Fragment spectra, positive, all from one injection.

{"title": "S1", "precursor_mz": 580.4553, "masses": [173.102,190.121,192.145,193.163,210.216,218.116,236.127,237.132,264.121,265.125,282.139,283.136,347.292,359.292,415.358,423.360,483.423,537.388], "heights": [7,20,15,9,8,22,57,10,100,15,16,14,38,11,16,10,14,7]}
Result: Tentative composition C34H62NO6+. Another ion of the same compound would help confirm this. It comes off at 9.8 min.

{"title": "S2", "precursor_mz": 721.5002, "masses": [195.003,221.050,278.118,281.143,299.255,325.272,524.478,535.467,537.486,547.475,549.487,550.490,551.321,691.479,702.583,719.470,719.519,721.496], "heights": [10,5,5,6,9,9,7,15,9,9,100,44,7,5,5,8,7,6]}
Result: Tentative composition C38H74O10P+. It comes off at 9.8 min.
Peaks: 721.496 C38H74O10P+ (precursor) | 549.487 C35H65O4+ | 537.486 C34H65O4+ | 325.272 C20H37O3+

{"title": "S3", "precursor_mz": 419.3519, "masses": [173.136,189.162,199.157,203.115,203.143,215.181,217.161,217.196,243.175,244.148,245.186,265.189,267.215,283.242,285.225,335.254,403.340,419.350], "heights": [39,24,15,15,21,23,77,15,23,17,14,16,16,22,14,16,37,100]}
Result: Tentative composition C27H47O3+. Much of the strong signal is not assigned to this ion. It comes off at 9.9 min.

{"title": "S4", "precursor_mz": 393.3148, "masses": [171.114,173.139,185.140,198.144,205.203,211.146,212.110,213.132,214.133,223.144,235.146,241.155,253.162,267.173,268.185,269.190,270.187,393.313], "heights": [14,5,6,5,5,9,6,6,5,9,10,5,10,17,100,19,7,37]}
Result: Tentative composition C28H41O+. A better scan would help confirm this. Much of the strong signal is not assigned to this ion. It comes off at 9.9 min.

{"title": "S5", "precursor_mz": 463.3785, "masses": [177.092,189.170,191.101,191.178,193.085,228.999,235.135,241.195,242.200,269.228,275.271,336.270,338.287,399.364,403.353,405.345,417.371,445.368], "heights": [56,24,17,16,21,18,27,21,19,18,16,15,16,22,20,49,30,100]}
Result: Ion C29H51O4+, likely [M+H]+ of C29H50O4; structure open. Much of the strong signal is not assigned to this ion. It comes off at 9.9 min.

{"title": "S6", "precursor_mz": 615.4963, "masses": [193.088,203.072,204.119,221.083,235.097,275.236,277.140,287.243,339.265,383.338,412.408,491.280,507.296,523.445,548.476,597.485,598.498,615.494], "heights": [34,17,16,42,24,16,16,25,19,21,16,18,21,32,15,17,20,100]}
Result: Composition C39H67O5+; not identified further. A better scan would help confirm this. It comes off at 10.0 min.

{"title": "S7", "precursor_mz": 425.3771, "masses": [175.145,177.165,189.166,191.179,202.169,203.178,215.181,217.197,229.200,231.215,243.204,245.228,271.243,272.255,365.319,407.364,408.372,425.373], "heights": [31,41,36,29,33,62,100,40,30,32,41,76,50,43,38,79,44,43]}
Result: Tentative composition C30H49O+. It comes off at 10.0 min.

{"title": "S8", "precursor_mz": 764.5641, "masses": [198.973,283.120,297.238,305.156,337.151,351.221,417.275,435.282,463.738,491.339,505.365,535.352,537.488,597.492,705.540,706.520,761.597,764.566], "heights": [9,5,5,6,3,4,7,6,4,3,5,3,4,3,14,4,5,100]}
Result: Tentative composition C42H79NNaO9+. Another ion of the same compound would help confirm this. Estimated probability 0.78. It comes off at 10.0 min.
Peaks: 764.566 C42H79NNaO9+ (precursor) | 706.520 C39H73NNaO8+ loss of C3H6O | 537.488 C34H65O4+ | 337.151 C17H23NO6+• | 305.156 C12H26NaO7+ | 283.120 C17H17NO3+• | 198.973 C4H2NNaO7+•

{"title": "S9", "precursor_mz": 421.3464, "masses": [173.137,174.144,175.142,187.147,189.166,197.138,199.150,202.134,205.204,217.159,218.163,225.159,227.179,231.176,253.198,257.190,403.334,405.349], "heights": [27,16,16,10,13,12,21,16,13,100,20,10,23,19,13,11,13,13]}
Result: Tentative composition C30H45O+. It comes off at 10.0 min.

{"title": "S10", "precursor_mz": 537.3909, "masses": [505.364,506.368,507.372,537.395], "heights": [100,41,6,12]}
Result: Tentative composition C33H54NaO4+. Estimated probability 0.62. It comes off at 10.1 min.
Peaks: 505.364 C32H50NaO3+ loss of CH4O

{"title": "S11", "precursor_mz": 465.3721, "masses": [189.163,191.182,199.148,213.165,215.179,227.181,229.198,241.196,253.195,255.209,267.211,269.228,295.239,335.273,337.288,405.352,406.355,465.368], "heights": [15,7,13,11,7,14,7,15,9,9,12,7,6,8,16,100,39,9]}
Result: Tentative composition C32H49O2+. Estimated probability 0.85. It comes off at 10.1 min.
Peaks: 465.368 C32H49O2+ (precursor) | 405.352 C30H45+ loss of C2H4O2 | 337.288 C25H37+ | 335.273 C25H35+ | 267.211 C20H27+ | 253.195 C19H25+ | 215.179 C16H23+ | 213.165 C16H21+ | 199.148 C15H19+ | 189.163 C14H21+

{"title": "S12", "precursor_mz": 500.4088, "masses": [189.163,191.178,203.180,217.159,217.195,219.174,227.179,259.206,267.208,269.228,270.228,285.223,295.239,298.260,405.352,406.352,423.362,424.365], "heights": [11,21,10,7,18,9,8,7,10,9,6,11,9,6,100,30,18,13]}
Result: Ion C32H54NO3+, likely [M+NH4]+ of C32H50O3; structure open. Likely class: Prenol lipids. Estimated probability 0.86. It comes off at 10.2 min.
Peaks: 423.362 C30H47O+ loss of C2H7NO2 | 405.352 C30H45+ loss of C2H9NO3 | 259.206 C18H27O+ | 227.179 C17H23+ | 219.174 C15H23O+ | 217.195 C16H25+ | 217.159 C15H21O+ | 203.180 C15H23+ | 189.163 C14H21+

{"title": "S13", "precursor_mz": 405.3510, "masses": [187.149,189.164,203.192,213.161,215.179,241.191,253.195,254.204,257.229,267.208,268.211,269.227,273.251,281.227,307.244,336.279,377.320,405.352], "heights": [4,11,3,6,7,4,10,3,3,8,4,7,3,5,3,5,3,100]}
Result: Tentative composition C30H45+. It comes off at 10.2 min.

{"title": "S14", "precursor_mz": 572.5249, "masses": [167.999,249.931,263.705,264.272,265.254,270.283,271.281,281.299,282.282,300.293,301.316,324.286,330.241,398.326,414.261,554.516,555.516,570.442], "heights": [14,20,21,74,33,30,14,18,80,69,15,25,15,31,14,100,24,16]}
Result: Composition C34H70NO5+; not identified further. Much of the strong signal is not assigned to this ion. It comes off at 10.2 min.

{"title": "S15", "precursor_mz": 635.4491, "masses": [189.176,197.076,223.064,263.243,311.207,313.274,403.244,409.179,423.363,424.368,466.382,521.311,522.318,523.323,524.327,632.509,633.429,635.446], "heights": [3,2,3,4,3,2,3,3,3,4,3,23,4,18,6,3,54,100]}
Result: Tentative composition C35H64NaO8+. Another ion of the same compound would help confirm this. It comes off at 10.2 min.

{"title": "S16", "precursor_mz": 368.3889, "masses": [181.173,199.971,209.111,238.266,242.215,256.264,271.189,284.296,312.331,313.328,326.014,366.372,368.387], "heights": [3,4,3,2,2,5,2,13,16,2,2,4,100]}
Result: Composition C24H50NO+; not identified further. A better scan would help confirm this. It comes off at 10.2 min.

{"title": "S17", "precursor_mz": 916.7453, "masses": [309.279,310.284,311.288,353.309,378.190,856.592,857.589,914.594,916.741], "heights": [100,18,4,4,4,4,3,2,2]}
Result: Tentative composition C52H102NO11+. Estimated probability 0.65. It comes off at 10.3 min.
Peaks: 916.741 C52H102NO11+ (precursor) | 309.279 C20H37O2+
Chance of each structure for C52H98O11 [M+NH4]+: CCCCCCCCC=CCCCCCCCC(=O)OCCOCCOCCOCCOCCOCCOCCOCCOC(=O)CCCCCCCC=CCCCCCCCC (in silico) (22%) | something else (78%)

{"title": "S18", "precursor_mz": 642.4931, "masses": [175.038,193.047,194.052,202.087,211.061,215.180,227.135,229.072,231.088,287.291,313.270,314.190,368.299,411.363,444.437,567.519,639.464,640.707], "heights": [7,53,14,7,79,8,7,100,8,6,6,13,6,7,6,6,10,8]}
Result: Tentative composition C36H68NO8+. This spectrum alone may not be enough to confirm it. It comes off at 10.3 min.

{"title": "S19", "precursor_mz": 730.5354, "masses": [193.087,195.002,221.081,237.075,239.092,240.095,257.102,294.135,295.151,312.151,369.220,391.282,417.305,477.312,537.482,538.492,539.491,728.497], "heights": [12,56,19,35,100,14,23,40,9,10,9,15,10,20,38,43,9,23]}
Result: Tentative composition C40H77NO8P+. A better scan would help confirm this. It comes off at 10.3 min.

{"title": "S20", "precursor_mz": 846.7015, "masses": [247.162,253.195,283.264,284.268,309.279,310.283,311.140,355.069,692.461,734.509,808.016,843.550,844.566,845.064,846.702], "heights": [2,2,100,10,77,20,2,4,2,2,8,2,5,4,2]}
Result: Tentative composition C48H96NO10+. A better scan would help confirm this. It comes off at 10.3 min.

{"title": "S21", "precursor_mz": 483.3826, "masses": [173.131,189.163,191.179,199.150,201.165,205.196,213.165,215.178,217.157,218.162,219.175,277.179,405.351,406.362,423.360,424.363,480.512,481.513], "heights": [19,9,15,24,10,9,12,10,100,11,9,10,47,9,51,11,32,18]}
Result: Tentative composition C32H51O3+. A better scan would help confirm this. It comes off at 10.3 min.

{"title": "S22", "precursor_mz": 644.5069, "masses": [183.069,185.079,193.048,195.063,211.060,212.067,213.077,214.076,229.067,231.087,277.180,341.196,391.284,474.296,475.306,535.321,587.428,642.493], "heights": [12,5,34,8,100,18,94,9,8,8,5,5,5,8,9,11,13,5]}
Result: A weak lead: HexCer 30:1;O2, C36H69NO8, [M+H]+. A better scan would help confirm this. Estimated probability 0.62. It comes off at 10.4 min.
Peaks: 341.196 C18H29O6+ | 277.180 C17H25O3+ | 231.087 C10H15O6+ | 211.060 C10H11O5+ | 193.048 C10H9O4+ | 183.069 C12H9NO+•

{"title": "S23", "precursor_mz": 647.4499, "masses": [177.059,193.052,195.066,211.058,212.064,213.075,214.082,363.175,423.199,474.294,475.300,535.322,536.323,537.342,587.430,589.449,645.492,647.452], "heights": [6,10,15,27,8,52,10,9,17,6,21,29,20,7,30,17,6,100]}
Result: Tentative composition C36H64NaO8+. A better scan would help confirm this. Estimated probability 0.71. It comes off at 10.4 min.
Peaks: 647.452 C36H64NaO8+ (precursor) | 535.322 C28H48NaO8+ | 474.294 C26H43NaO6+• | 423.199 C20H32NaO8+ | 213.075 C10H13O5+ | 211.058 C8H12NaO5+

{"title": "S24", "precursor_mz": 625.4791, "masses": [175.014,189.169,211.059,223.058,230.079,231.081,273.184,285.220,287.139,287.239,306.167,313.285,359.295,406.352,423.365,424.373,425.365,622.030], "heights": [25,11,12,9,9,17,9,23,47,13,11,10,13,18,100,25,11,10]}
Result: Tentative composition C40H65O5+. A better scan would help confirm this. It comes off at 10.4 min.

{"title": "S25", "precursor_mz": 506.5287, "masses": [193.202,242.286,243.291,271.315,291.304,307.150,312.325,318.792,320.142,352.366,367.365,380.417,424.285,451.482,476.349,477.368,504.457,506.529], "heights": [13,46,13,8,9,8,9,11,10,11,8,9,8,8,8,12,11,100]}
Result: Tentative composition C34H68NO+. A better scan would help confirm this. It comes off at 10.4 min.

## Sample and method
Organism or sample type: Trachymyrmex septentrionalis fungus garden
Acquired on: maXis
Sample: method: C18 reversed phase, ESI, maXis Q-TOF; extract: dichloromethane/methanol; material: fungus garden
Title: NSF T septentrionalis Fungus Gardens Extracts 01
